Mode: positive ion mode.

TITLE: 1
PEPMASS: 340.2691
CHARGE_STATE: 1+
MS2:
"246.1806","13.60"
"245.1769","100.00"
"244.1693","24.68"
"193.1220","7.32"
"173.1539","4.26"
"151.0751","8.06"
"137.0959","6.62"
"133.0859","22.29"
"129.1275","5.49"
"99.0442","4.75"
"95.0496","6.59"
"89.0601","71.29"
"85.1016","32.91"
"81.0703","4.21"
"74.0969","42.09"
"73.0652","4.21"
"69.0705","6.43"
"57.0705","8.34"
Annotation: Best ion formula, uncertain: C16H38NO6+. The call may need more than this one scan. Retention 339 s.
Assigned peaks: 57.0705 = C4H9+ | 69.0705 = C5H9+ | 73.0652 = C4H9O+ | 81.0703 = C6H9+ | 85.1016 = C6H13+ | 89.0601 = C4H9O2+ | 95.0496 = C6H7O+ | 99.0442 = C5H7O2+ | 129.1275 = C8H17O+ | 137.0959 = C9H13O+ | 151.0751 = C9H11O2+ | 173.1539 = C10H21O2+

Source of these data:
Source given for the study: environmental samples
MS platform: Q Exactive HF
Study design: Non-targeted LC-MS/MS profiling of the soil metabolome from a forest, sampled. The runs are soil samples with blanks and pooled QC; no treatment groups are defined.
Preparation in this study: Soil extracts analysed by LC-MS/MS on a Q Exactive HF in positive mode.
Material: forest soil
Setting: forest
Method: positive mode LC-MS/MS, Q Exactive HF
Dataset: Tuebingen Forest Soil Meta-Metabolome
Keywords: Soil, Meta-Metabolome
